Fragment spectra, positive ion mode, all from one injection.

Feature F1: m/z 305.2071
174.112:1.000 C8H16NO3+
202.143:0.126 C10H20NO3+
175.116:0.112
84.045:0.082 C4H6NO+
130.051:0.062 C5H8NO3+
84.960:0.056
132.102:0.047 C6H14NO2+
100.076:0.043 C5H10NO+
305.208:0.034 C14H29N2O5+ (precursor)
Interpretation: Tentative composition C14H29N2O5+. RT = 19 s

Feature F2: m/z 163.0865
163.086:1.000 C9H11N2O+ (precursor)
147.055:0.426 C8H7N2O+
122.084:0.188
119.060:0.146 C7H7N2+
121.076:0.138 C7H9N2+
118.086:0.129
128.951:0.128
146.961:0.114
123.093:0.072
100.076:0.065
135.093:0.063 C8H11N2+
149.940:0.046
150.014:0.045
119.976:0.038
Interpretation: Likely formula C9H10N2O ([M+H]+, ion C9H11N2O+). RT = 23 s

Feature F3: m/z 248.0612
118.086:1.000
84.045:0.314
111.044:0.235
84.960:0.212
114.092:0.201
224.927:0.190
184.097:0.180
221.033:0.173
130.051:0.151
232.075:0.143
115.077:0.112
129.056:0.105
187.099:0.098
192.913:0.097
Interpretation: Small ions: 118.086 C5H12NO2+, 84.045 C4H6NO+. Possible markers: 84.045 (glutamate or glutamine fragment). No confident formula. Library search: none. RT = 27 s

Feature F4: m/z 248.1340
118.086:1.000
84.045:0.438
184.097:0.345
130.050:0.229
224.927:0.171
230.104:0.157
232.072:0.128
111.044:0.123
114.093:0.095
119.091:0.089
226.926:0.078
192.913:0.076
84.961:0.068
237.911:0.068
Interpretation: Small ions: 118.086 C5H12NO2+, 84.045 C4H6NO+. Possible markers: 84.045 (glutamate or glutamine fragment). No confident formula. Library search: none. RT = 32 s

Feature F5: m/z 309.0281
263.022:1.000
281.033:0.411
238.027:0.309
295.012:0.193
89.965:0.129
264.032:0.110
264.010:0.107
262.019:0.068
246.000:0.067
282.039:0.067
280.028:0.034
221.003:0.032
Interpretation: Precursor loses CO to 281.033, CH3NO to 264.010, CH2O2 to 263.022. Candidate ion formulas, none certain: C11H9N4O5S+ (83% of fragment height). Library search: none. RT = 46 s

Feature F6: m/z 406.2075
155.070:1.000
389.180:0.813 C18H29O9+
173.081:0.410
217.110:0.124
390.189:0.123
261.136:0.096 C12H21O6+
111.045:0.094 C6H7O2+
129.092:0.094 C7H13O2+
391.189:0.080
141.932:0.069
378.832:0.069
101.061:0.065 C5H9O2+
181.896:0.059
Interpretation: Tentatively 1,4,7,14,17-pentaoxacyclotricosane-8,13,18,23-tetrone, O=C1CCCCC(=O)OCCOC(=O)CCCCC(=O)OCCOCCO1 or a related isomer (C18H28O9, [M+NH4]+). RT = 59 s.
Possible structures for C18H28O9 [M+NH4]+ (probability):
  1,4,7,14,17-pentaoxacyclotricosane-8,13,18,23-tetrone, O=C1CCCCC(=O)OCCOC(=O)CCCCC(=O)OCCOCCO1: 37%
  something else: 63%

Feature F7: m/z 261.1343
155.070:1.000
261.136:0.670 C13H17N4O2+ (precursor)
86.097:0.623 C5H12N+
132.102:0.429
173.081:0.339
114.092:0.257 C6H12NO+
84.045:0.219 C4H6NO+
111.044:0.165 C6H7O2+
198.113:0.132
130.050:0.118
129.056:0.118
83.050:0.088 C5H7O+
244.121:0.085
149.025:0.085
Interpretation: Tentative composition C13H17N4O2+. This ion alone may not settle the call. RT = 62 s

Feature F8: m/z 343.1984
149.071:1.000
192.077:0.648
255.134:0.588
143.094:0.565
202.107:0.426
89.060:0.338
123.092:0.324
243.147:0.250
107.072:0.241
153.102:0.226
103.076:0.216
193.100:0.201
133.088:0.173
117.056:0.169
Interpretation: Small ions: 89.060 C4H9O2+. Possible markers: 89.060 (polyethylene glycol unit). No confident formula. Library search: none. RT = 130 s

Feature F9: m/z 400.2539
103.076:1.000 C5H11O2+
89.060:0.975 C4H9O2+
133.086:0.821
123.092:0.354
147.102:0.349 C7H15O3+
341.217:0.304 C15H33O8+
149.071:0.288
177.115:0.260
101.060:0.260 C5H9O2+
327.200:0.244 C14H31O8+
314.166:0.165
87.045:0.149 C4H7O2+
103.040:0.121 C4H7O3+
355.202:0.114
Interpretation: Tentative composition C17H38NO9+. This scan alone may not settle the call. RT = 134 s

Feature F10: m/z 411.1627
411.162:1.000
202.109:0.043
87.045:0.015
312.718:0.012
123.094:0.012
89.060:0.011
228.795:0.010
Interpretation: The ion is C18H28NaO9+. This ion alone may not settle the call. RT = 137 s

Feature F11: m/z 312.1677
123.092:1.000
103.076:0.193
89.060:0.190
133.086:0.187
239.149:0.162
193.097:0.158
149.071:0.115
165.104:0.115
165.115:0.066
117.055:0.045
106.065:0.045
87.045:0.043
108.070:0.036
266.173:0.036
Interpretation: Tentative composition C12H26NO8+. This ion alone may not settle the call. Much of the strong signal is not assigned to this ion. RT = 138 s

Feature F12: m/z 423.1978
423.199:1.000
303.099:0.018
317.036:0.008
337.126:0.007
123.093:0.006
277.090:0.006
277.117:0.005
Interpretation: The ion is C17H36KO9+. This ion alone may not settle the call. RT = 147 s

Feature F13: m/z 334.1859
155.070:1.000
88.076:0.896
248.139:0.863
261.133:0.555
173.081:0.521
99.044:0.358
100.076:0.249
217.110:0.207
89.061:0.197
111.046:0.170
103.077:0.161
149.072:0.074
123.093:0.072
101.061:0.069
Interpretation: Small ions: 123.093 C7H11N2+, 111.046 C6H7O2+, 89.061 C4H9O2+, 88.076 C4H10NO+. Possible markers: 89.061 (polyethylene glycol unit). No confident formula. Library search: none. RT = 191 s

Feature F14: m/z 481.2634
155.070:1.000
173.081:0.563
103.076:0.406 C5H11O2+
89.060:0.359 C4H9O2+
217.107:0.277 C10H17O5+
111.044:0.239 C6H7O2+
261.133:0.209 C12H21O6+
133.086:0.163
147.101:0.125 C7H15O3+
129.055:0.122 C6H9O3+
83.050:0.106 C5H7O+
87.045:0.087 C4H7O2+
156.076:0.083
305.159:0.061 C14H25O7+
Interpretation: Likely formula C22H40O11 ([M+H]+, ion C22H41O11+). RT = 211 s.
Possible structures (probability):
  O=C1CCCCC(=O)OCCOCCOCCOCCOCCOCCOCCOCCO1 as [M+H]+ (in silico): 9%
  O=C(CCCCC(=O)OCCOCCOCCOCCO)OCCOCCOCCOCCO as [M+H-H2O]+: 4%
  something else: 87%

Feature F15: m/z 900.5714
103.076:1.000 C5H11O2+
147.101:0.340 C7H15O3+
89.060:0.152 C4H9O2+
133.086:0.089
117.091:0.072 C6H13O2+
104.079:0.060
900.577:0.047 C40H86NO20+ (precursor)
87.045:0.046 C4H7O2+
148.105:0.030
Interpretation: Likely formula C40H82O20 ([M+NH4]+, ion C40H86NO20+). RT = 213 s.
Possible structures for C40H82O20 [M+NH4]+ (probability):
  COCCOCCOCCOCCOCCOCCOCCOCCOCCOCCOCCOCCOCCOCCOCCOCCOCCOCCOCCOC (in silico): 17%
  something else: 83%

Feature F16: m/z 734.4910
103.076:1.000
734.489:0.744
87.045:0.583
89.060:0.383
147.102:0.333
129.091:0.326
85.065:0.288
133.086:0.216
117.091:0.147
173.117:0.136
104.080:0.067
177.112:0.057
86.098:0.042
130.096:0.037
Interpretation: Small ions: 89.060 C4H9O2+, 87.045 C4H7O2+. Possible markers: 89.060 (polyethylene glycol unit). No confident formula. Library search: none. RT = 224 s

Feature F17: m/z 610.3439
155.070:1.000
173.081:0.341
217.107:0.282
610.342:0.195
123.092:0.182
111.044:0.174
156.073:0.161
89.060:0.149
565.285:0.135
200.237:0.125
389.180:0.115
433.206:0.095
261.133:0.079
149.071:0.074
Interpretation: Precursor loses C2H7N to 565.285. Small ions: 89.060 C4H9O2+. No confident formula. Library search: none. RT = 253 s

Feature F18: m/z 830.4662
155.070:1.000
173.081:0.387
89.060:0.301 C4H9O2+
217.107:0.283 C10H17O5+
111.044:0.160 C6H7O2+
261.133:0.152 C12H21O6+
133.086:0.147
156.073:0.131
830.474:0.114 C38H72NO18+ (precursor)
389.180:0.095 C18H29O9+
137.060:0.088 C8H9O2+
433.206:0.076
83.050:0.072 C5H7O+
477.232:0.071 C22H37O11+
Interpretation: Tentative composition C38H72NO18+. This ion alone may not settle the call. RT = 263 s

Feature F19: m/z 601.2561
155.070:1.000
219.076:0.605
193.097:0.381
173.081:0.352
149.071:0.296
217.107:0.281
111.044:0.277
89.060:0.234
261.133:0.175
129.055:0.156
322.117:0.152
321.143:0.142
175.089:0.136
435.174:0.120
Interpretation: Small ions: 89.060 C4H9O2+. Possible markers: 89.060 (polyethylene glycol unit). No confident formula. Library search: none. RT = 292 s

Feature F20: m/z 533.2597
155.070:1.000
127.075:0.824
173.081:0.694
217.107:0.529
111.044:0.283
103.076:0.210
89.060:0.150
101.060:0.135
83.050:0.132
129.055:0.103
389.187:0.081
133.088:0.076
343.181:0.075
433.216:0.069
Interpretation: Small ions: 89.060 C4H9O2+. Possible markers: 89.060 (polyethylene glycol unit). No confident formula. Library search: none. RT = 292 s

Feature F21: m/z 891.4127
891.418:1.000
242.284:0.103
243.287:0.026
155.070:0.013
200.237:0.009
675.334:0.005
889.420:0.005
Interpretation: Tentative composition C40H68NaO20+. This ion alone may not settle the call. RT = 297 s

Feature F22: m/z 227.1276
83.086:1.000 C6H11+
116.144:0.155
84.089:0.082
Interpretation: [M+H]+ of C12H18O4; best candidate, uncertain: 1,6-Bis(acryloyloxy)hexane, C=CC(=O)OCCCCCCOC(=O)C=C. RT = 314 s.
Possible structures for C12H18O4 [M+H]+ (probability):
  1,6-Bis(acryloyloxy)hexane, C=CC(=O)OCCCCCCOC(=O)C=C: 62%
  something else: 38%

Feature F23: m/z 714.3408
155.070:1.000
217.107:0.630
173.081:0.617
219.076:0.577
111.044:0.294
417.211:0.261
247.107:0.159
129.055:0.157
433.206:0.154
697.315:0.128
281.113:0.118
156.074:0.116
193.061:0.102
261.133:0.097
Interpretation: Precursor loses NH3 to 697.315. No confident formula. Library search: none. RT = 315 s

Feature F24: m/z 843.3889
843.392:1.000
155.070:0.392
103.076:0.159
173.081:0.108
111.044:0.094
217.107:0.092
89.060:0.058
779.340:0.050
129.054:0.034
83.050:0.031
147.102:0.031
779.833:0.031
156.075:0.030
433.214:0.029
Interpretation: Small ions: 89.060 C4H9O2+. No confident formula. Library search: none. RT = 393 s

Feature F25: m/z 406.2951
173.132:1.000 C13H17+
255.210:0.287 C19H27+
174.136:0.167
185.132:0.084 C14H17+
256.214:0.072
Interpretation: [M+NH4]+ of C24H36O4; best candidate, uncertain: CC(C)c1ccc2c(c1)CCC1C(C)(C(=O)OCCOCCO)CCCC21C. RT = 411 s.
Possible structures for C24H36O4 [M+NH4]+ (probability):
  CC(C)c1ccc2c(c1)CCC1C(C)(C(=O)OCCOCCO)CCCC21C: 62%
  CC(C)c1ccc2c(c1)CCC1CC(C)(C(=O)OCCOCCO)CCC21C: 3%
  something else: 35%

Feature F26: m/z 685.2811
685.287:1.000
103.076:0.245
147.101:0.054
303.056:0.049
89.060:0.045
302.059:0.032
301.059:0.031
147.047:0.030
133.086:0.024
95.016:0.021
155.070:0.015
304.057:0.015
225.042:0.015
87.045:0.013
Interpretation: Small ions: 89.060 C4H9O2+, 87.045 C4H7O2+. Possible markers: 89.060 (polyethylene glycol unit). No confident formula. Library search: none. RT = 466 s

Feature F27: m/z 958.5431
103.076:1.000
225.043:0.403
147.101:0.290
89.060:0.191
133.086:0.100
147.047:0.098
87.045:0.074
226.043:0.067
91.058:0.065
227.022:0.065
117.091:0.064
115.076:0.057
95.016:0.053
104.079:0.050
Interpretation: Small ions: 89.060 C4H9O2+, 87.045 C4H7O2+. Possible markers: 89.060 (polyethylene glycol unit). No confident formula. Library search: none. RT = 494 s

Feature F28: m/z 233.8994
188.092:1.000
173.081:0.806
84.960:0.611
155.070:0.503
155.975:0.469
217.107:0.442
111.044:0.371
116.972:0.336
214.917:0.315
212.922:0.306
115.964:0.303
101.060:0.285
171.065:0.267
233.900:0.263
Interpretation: No confident formula. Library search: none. RT = 656 s

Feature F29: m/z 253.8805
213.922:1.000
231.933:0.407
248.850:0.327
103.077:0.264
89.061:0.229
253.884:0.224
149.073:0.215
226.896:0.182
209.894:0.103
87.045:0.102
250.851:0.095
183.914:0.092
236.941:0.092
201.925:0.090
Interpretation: Likely inorganic or metal-containing ion. RT = 684 s

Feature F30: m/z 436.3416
149.023:1.000 C8H5O3+
155.070:0.706
156.075:0.278
173.083:0.144
157.077:0.125
150.029:0.098
167.036:0.089 C8H7O4+
385.780:0.086
175.088:0.074
84.962:0.070
158.080:0.065
169.040:0.065
75.067:0.059
Interpretation: Likely formula C26H42O4 ([M+NH4]+, ion C26H46NO4+). This scan alone may not settle the call. RT = 701 s.
Possible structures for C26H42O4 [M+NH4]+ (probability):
  Dinonyl phthalate, CCCCCCCCCOC(=O)c1ccccc1C(=O)OCCCCCCCCC: 8%
  bis(2-ethylheptyl) benzene-1,2-dicarboxylate, CCCCCC(CC)COC(=O)c1ccccc1C(=O)OCC(CC)CCCCC: 4%
  Di(2,6-dimethyl-4-heptyl) phthalate, CC(C)CC(CC(C)C)OC(=O)c1ccccc1C(=O)OC(CC(C)C)CC(C)C: 4%
  dinonan-2-yl benzene-1,3-dicarboxylate, CCCCCCCC(C)OC(=O)c1cccc(C(=O)OC(C)CCCCCCC)c1: 4%
  something else: 80%

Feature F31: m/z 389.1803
155.070:1.000
149.023:0.632 C8H5O3+
389.180:0.369 C18H29O9+ (precursor)
173.081:0.316
217.107:0.171 C10H17O5+
111.044:0.155 C6H7O2+
156.074:0.099
83.050:0.076 C5H7O+
167.034:0.067 C8H7O4+
129.055:0.059 C6H9O3+
345.154:0.059 C16H25O8+
127.075:0.056 C7H11O2+
101.060:0.039
174.084:0.037
Interpretation: [M+H]+ of C18H28O9; best candidate, uncertain: 1,4,7,14,17-pentaoxacyclotricosane-8,13,18,23-tetrone, O=C1CCCCC(=O)OCCOC(=O)CCCCC(=O)OCCOCCO1. RT = 720 s.
Possible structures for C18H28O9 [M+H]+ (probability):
  1,4,7,14,17-pentaoxacyclotricosane-8,13,18,23-tetrone, O=C1CCCCC(=O)OCCOC(=O)CCCCC(=O)OCCOCCO1: 65%
  something else: 35%

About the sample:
Organism: Homo sapiens
Acquired on: Q Exactive
Preparation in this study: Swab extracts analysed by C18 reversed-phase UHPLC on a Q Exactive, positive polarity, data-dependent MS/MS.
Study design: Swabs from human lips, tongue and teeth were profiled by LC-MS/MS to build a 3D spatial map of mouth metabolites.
Method: C18 RP-UHPLC, Q Exactive, positive mode
Material: mouth swab
Data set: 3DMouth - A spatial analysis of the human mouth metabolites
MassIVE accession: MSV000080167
